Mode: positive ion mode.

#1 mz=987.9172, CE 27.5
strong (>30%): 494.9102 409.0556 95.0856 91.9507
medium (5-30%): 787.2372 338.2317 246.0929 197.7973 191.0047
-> Tentative composition C63H120NO6+. What was isolated is the M+1 isotope of that ion. Retention 1334 s.

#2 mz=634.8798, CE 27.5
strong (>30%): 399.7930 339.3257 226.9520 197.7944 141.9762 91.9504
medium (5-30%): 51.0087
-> Likely inorganic or metal-containing ion. Estimated probability 0.65. Retention 1366 s.

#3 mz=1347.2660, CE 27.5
strong (>30%): 369.3519 [C27H45+]
medium (5-30%): 889.9116 [C63H117O+] 812.5514 327.2303 [C22H31O2+] 287.2750 [C21H35+] 175.1489 [C13H19+] 161.1338 [C12H17+] 147.1180 [C11H15+] 135.1171 [C10H15+] 95.0859 [C7H11+]
-> [2M+NH4]+ of C46H80O2; probably SE 28:1/18:1, CCCCCCC=CCCCCCCCCCC(=O)OC1CCC2(C)C(=CCC3C2CCC2(C)C(C(C)CCC(C)C(C)C)CCC32)C1 or a near isomer. Another ion of the same compound would help confirm this. Estimated probability 0.74. Retention 1332 s.

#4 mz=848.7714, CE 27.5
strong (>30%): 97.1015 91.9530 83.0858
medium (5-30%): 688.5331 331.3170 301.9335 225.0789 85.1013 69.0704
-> Tentative composition C53H102NO6+. Some main peaks are unassigned, so the spectrum may be mixed. Retention 1340 s.

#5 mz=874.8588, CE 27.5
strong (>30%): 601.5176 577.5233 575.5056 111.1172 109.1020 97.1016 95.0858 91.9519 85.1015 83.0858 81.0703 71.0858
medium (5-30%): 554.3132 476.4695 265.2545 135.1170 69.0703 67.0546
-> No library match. Formula: undetermined. By mass alone: 135.1170 C10H15+, 111.1172 C8H15+, 109.1020 C8H13+, 97.1016 C7H13+, 95.0858 C7H11+, 85.1015 C6H13+, 83.0858 C6H11+, 81.0703 C6H9+, 71.0858 C5H11+, 69.0703 C5H9+, 67.0546 C5H7+. The spectrum may be mixed. Retention 1337 s.

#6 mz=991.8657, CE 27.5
strong (>30%): 991.8701 [C63H116NaO6+ (precursor)]
medium (5-30%): 711.6325 709.6135 687.6313 623.5037 [C39H68NaO4+] 601.5240 [C39H69O4+] 95.0861 [C7H11+] 91.9546 91.9481 81.0702 [C6H9+]
weak (<5%): 689.6415 593.1774 526.6519 147.0052 [C6H4NaO3+] 145.9778 97.1019 [C7H13+] 85.1018 [C6H13+]
-> Tentative composition C63H116NaO6+. Retention 1322 s.

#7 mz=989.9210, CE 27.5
strong (>30%): 692.6562 [C44H86NO4+] 690.6431 [C44H84NO4+] 689.6291 603.5314 [C34H71N2O6+] 602.5241 95.0857 [C7H11+] 91.9511 83.0858 [C6H11+] 81.0702 [C6H9+]
medium (5-30%): 790.8935 604.5318 [C38H70NO4+] 285.3360 283.7374 123.1168 [C9H15+] 109.1015 [C8H13+] 69.0701 [C5H9+]
-> Tentative composition C62H121N2O6+. Another ion of the same compound would help confirm this. Estimated probability 0.82. Retention 1325 s.

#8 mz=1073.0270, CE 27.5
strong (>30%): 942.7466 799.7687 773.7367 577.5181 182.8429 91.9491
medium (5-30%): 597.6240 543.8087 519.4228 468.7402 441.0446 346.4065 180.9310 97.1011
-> Ion formula C69H134NO6+; adduct and structure open. A better scan would help confirm this. Some main peaks are unassigned, so the spectrum may be mixed. Retention 1388 s.

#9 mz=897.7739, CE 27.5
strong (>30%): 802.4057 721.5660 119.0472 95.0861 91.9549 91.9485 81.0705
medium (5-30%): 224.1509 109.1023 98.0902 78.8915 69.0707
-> Ion formula C57H102NO6+; adduct and structure open. What was isolated is the M+1 isotope of that ion. Retention 1340 s.

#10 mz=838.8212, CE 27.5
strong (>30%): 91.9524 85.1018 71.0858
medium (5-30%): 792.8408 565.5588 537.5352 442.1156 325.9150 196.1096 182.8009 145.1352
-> Tentative composition C53H108NO5+. Some main peaks are unassigned, so the spectrum may be mixed. Retention 1317 s.

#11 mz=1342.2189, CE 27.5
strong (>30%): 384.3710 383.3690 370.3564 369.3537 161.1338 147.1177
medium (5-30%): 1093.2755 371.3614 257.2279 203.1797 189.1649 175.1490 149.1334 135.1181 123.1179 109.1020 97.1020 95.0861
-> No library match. Formula: undetermined. By mass alone: 161.1338 C12H17+, 149.1334 C11H17+, 147.1177 C11H15+, 135.1181 C10H15+, 123.1179 C9H15+, 109.1020 C8H13+, 97.1020 C7H13+, 95.0861 C7H11+. The spectrum may be mixed. Retention 1317 s.

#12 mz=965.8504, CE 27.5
strong (>30%): 965.8543 [C61H114NaO6+ (precursor)]
medium (5-30%): 625.5167 [C39H70NaO4+] 603.5363 597.4913 [C37H66NaO4+] 95.0862 [C7H11+] 91.9523
weak (<5%): 709.6138 [C45H82NaO4+] 685.6171 683.5988 681.5806 [C43H78NaO4+] 663.6326 661.6202 [C43H81O4+] 659.6132 [C45H80NaO+] 575.5049 83.0860 [C6H11+] 81.0704 [C6H9+] 71.0859 [C5H11+] 69.0705 [C5H9+]
-> Ion formula C61H114NaO6+; adduct and structure open. Another ion of the same compound would help confirm this. Estimated probability 0.98. Retention 1322 s.

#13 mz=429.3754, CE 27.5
strong (>30%): 165.0916 [C10H13O2+]
medium (5-30%): 429.3737 [C29H49O2+ (precursor)] 384.9172 182.8879 163.1126 [C11H15O+] 155.9706 149.0972 [C10H13O+] 105.0949 91.9537 71.0859 [C5H11+] 65.9140 64.9566 57.0703 [C4H9+]
-> Tentative composition C29H49O2+. Estimated probability 0.86. Retention 1362 s.
Structure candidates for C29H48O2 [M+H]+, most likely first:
- 0.30 Cc1c(C)c2c(c(C)c1O)C=CC(C)(CCCC(C)CCCC(C)CCCC(C)C)O2
- 0.06 Cc1c(C)c2c(c(C)c1O)CCC(C)(CCCC(C)CCCC(C)CCC1CC1C)O2
- 0.64 not listed

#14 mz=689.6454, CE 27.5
strong (>30%): 340.1059 111.1172 [C8H15+] 109.1015 [C8H13+] 97.1016 [C7H13+] 95.0858 [C7H11+] 91.9520 85.1015 [C6H13+] 83.0856 [C6H11+] 81.0702 [C6H9+] 71.0858 [C5H11+] 57.0702 [C4H9+]
medium (5-30%): 173.0839 65.0480
-> Tentative composition C45H85O4+. Estimated probability 0.86. Retention 1337 s.

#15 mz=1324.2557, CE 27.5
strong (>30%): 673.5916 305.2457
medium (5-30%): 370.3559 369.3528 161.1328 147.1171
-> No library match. Formula: undetermined. By mass alone: 161.1328 C12H17+, 147.1171 C11H15+. The spectrum may be mixed. Retention 1316 s.

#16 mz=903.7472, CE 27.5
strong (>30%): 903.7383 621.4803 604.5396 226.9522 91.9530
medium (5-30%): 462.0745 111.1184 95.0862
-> Ion formula C57H100NaO6+; adduct and structure open. Another ion of the same compound would help confirm this. Retention 1379 s.

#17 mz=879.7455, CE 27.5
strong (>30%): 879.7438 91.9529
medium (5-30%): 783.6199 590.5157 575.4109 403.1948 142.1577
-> Ion formula C55H100NaO6+; adduct and structure open. Another ion of the same compound would help confirm this. Some main peaks are unassigned, so the spectrum may be mixed. Retention 1408 s.

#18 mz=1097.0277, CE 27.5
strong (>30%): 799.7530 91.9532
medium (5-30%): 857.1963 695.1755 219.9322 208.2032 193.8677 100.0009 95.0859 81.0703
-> Tentative composition C71H134NO6+. A better scan would help confirm this. Some main peaks are unassigned, so the spectrum may be mixed. Retention 1375 s.

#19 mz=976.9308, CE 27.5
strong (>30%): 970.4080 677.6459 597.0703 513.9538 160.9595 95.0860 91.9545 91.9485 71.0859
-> Tentative composition C62H122NO6+. Some main peaks are unassigned, so the spectrum may be mixed. Retention 1349 s.

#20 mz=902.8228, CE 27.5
strong (>30%): 603.5400 [C39H71O4+]
medium (5-30%): 620.7968 587.9957 441.9953 260.3080 216.2122 202.9285 97.1015 [C7H13+] 95.0860 [C7H11+] 91.9522 89.0880 83.0860 [C6H11+]
-> Tentative composition C57H108NO6+. Retention 1367 s.

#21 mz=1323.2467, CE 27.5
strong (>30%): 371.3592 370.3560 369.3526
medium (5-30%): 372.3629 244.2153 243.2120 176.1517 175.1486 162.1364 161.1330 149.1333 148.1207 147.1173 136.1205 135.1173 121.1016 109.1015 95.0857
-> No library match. Formula: undetermined. By mass alone: 161.1330 C12H17+, 149.1333 C11H17+, 147.1173 C11H15+, 135.1173 C10H15+, 121.1016 C9H13+, 109.1015 C8H13+, 95.0857 C7H11+. Retention 1316 s.

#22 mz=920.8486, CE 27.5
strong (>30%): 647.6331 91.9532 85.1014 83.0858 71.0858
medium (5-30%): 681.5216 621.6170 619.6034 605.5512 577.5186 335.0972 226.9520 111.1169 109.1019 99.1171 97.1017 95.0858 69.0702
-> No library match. Formula: undetermined. By mass alone: 111.1169 C8H15+, 109.1019 C8H13+, 99.1171 C7H15+, 97.1017 C7H13+, 95.0858 C7H11+, 85.1014 C6H13+, 83.0858 C6H11+, 71.0858 C5H11+, 69.0702 C5H9+. The spectrum may be mixed. Retention 1345 s.

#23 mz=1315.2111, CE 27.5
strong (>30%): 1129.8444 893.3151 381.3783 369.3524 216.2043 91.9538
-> Tentative composition C90H156NO4+. Another ion of the same compound would help confirm this. Some main peaks are unassigned, so the spectrum may be mixed. Retention 1334 s.

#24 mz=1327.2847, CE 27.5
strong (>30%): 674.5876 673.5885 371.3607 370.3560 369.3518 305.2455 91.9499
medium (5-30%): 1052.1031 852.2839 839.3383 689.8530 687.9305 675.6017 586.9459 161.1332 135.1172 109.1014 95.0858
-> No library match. Formula: undetermined. By mass alone: 161.1332 C12H17+, 135.1172 C10H15+, 109.1014 C8H13+, 95.0858 C7H11+. The spectrum may be mixed. Retention 1342 s.

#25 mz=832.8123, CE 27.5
strong (>30%): 535.5471 [C36H71O2+] 111.1173 [C8H15+] 97.1014 [C7H13+] 91.9541 85.1015 [C6H13+] 83.0859 [C6H11+] 81.0702 [C6H9+] 71.0857 [C5H11+] 69.0702 [C5H9+]
medium (5-30%): 559.5485 [C38H71O2+] 533.5305 [C36H69O2+] 486.3324 263.2371 [C18H31O+] 125.1330 [C9H17+] 123.1171 [C9H15+] 109.1020 [C8H13+] 95.0856 [C7H11+] 91.9478
-> Tentative composition C54H106NO4+. Estimated probability 0.69. Retention 1311 s.

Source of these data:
Organism: Mus musculus
Mass spectrometer: Thermo Q Exactive Orbitrap
Treatment: vehicle
Medium: high-fat diet
Material: blood plasma
Sample metadata: sample source: Plasma; diet: HFD; chromatography: Reversed phase; Thermo Acclaim C30 (150 x 2.1mm,3um)
Data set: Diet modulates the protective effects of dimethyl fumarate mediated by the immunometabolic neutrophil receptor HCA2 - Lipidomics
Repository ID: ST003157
